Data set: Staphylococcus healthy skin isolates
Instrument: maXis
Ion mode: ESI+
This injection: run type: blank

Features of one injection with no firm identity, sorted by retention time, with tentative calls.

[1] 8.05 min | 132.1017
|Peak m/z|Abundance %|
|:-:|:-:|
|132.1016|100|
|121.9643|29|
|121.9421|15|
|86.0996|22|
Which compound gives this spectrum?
Ion formula C6H14NO2+; adduct and structure open. A better scan would help confirm this.

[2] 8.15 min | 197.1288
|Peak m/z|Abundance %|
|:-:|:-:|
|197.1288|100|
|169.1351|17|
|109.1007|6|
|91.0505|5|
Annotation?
Likely formula C10H16N2O2 ([M+H]+, ion C10H17N2O2+). Confidence 0.74.
Peak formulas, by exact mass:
  m/z 91.0505 C2H7N2O2+
  m/z 109.1007 C8H13+ (C2H4N2O2 lost)
  m/z 169.1351 C9H17N2O+ (CO lost)
  m/z 197.1288 precursor
Chance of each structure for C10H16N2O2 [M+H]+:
  10% 2-amino-8-methyl-2-azaspiro[4.5]decane-1,3-dione, CC1CCC2(CC1)CC(=O)N(N)C2=O
  90% not listed

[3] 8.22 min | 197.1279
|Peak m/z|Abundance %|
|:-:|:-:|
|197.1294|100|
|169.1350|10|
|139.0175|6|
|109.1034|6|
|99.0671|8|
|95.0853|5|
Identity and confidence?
Ion formula probably C10H17N2O2+. Confidence 0.87.
Peak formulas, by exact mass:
  m/z 95.0853 C7H11+
  m/z 169.1350 C9H17N2O+ (CO lost)
  m/z 197.1294 precursor

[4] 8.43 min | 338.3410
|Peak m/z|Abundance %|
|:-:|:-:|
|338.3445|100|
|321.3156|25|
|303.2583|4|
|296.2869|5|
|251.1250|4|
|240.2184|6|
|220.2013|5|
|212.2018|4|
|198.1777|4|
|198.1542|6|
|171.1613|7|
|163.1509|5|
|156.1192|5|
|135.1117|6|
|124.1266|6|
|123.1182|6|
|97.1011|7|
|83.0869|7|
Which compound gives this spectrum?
Likely formula C22H43NO ([M+H]+, ion C22H44NO+).

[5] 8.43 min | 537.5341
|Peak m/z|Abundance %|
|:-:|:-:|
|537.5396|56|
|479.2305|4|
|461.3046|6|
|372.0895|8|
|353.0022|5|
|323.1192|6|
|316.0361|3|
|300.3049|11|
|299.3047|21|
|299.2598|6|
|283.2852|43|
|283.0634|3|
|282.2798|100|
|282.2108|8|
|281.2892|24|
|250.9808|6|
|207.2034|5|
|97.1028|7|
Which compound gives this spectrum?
[M+H]+ of C34H68N2O2; a weak lead is N-[2-(hexadecanoylamino)ethyl]hexadecanamide, CCCCCCCCCCCCCCCC(=O)NCCNC(=O)CCCCCCCCCCCCCCC or something close to it. Class: Fatty Acyls. Confidence 0.65.
Peak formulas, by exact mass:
  m/z 97.1028 C7H13+
  m/z 282.2798 C18H36NO+
  m/z 299.3047 C18H39N2O+
  m/z 537.5396 precursor
Chance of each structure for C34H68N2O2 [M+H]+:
  65% N-[2-(hexadecanoylamino)ethyl]hexadecanamide, CCCCCCCCCCCCCCCC(=O)NCCNC(=O)CCCCCCCCCCCCCCC
  35% not listed

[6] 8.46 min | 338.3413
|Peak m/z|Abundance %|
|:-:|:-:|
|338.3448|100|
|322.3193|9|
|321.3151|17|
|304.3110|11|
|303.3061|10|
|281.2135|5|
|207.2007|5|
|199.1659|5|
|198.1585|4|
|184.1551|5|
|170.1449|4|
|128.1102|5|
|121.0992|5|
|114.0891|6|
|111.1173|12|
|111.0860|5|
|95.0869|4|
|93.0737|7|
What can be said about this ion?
Likely formula C22H43NO ([M+H]+, ion C22H44NO+). Confidence 0.87.
Peak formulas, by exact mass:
  m/z 95.0869 C7H11+
  m/z 111.1173 C8H15+
  m/z 121.0992 C9H13+
  m/z 303.3061 C22H39+ (H2O + NH3 lost)
  m/z 321.3151 C22H41O+ (NH3 lost)
  m/z 338.3448 precursor

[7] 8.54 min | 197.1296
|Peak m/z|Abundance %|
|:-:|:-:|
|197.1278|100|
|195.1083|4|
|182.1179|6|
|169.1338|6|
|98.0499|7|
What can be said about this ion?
Ion formula probably C10H17N2O2+. A better scan would help confirm this.

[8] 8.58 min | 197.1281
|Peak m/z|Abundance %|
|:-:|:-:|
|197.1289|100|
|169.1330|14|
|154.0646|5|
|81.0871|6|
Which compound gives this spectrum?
Likely formula C10H16N2O2 ([M+H]+, ion C10H17N2O2+). Confidence 0.84.
Peak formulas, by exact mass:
  m/z 169.1330 C9H17N2O+ (CO lost)
  m/z 197.1289 precursor

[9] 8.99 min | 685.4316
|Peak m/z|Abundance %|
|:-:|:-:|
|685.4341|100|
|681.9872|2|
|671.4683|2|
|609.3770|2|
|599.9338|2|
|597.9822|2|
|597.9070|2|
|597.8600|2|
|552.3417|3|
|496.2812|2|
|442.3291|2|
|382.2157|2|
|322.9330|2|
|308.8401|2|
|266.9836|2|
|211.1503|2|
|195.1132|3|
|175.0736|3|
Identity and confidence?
Ion formula C42H63NaO4P+; adduct and structure open. Another ion of the same compound would help confirm this.

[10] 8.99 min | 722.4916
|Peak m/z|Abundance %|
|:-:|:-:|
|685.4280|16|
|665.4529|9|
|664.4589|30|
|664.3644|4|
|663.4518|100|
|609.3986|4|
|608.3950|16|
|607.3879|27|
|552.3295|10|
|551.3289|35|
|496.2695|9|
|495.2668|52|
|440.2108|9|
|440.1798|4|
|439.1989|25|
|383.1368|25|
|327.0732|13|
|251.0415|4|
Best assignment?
Ion formula probably C44H69NO5P+. Confidence 0.58.
Peak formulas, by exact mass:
  m/z 383.1368 C22H24O4P+
  m/z 439.1989 C26H32O4P+
  m/z 495.2668 C30H40O4P+
  m/z 551.3289 C34H48O4P+
  m/z 607.3879 C38H56O4P+
  m/z 663.4518 C42H64O4P+ (C2H5NO lost)

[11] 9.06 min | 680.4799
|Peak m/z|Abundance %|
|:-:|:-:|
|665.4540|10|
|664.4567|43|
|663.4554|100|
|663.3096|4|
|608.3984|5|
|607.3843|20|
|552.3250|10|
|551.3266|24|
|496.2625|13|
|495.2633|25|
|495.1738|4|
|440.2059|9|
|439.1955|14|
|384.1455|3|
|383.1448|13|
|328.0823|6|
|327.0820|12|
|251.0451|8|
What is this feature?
Likely Tris(2,4-di-tert-butylphenyl)phosphate, CC(C)(C)c1ccc(OP(=O)(Oc2ccc(C(C)(C)C)cc2C(C)(C)C)Oc2ccc(C(C)(C)C)cc2C(C)(C)C)c(C(C)(C)C)c1 (C42H63O4P, [M+NH4]+). Class: Organic phosphoric acids and derivatives. Confidence 0.81.
Peak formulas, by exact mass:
  m/z 251.0451 C12H12O4P+
  m/z 495.2633 C30H40O4P+
  m/z 496.2625 C29H39NO4P+
  m/z 551.3266 C34H48O4P+
  m/z 552.3250 C33H47NO4P+
  m/z 607.3843 C38H56O4P+ (C4H11N lost)
  m/z 663.4554 C42H64O4P+ (NH3 lost)
Chance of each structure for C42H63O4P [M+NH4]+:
  81% Tris(2,4-di-tert-butylphenyl)phosphate, CC(C)(C)c1ccc(OP(=O)(Oc2ccc(C(C)(C)C)cc2C(C)(C)C)Oc2ccc(C(C)(C)C)cc2C(C)(C)C)c(C(C)(C)C)c1
  19% not listed

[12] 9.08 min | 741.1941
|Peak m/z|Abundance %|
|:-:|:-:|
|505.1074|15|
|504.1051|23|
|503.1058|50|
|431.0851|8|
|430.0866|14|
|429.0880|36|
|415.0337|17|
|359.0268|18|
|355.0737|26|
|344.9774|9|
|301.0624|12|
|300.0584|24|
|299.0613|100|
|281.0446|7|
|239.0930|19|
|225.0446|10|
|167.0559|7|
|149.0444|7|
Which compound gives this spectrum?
Likely siloxane background ion. Confidence 0.95.

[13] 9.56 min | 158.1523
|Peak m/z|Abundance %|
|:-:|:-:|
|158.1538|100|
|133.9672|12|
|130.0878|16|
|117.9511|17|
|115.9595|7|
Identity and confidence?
Ion formula probably C9H20NO+. A better scan would help confirm this.

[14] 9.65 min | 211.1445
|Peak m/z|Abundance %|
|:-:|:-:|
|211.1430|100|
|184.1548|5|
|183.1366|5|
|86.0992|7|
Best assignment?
Ion formula probably C11H19N2O2+. A better scan would help confirm this.

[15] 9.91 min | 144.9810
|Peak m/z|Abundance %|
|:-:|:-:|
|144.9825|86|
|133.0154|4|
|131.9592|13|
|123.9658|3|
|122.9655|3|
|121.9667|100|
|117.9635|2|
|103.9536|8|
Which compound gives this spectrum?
Likely inorganic or metal-containing ion. Confidence 0.80.

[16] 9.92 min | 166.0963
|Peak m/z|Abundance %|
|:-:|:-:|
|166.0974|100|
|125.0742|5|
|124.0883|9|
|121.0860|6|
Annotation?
Ion formula C8H12N3O+; adduct and structure open. A better scan would help confirm this.

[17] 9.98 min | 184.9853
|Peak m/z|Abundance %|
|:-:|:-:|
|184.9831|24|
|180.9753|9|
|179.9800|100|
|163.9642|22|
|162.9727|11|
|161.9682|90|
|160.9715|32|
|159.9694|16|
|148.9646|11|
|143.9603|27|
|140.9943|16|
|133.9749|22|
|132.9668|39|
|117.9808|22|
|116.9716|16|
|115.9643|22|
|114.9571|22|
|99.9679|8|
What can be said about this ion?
Likely inorganic or metal-containing ion. A better scan would help confirm this. Confidence 0.78.
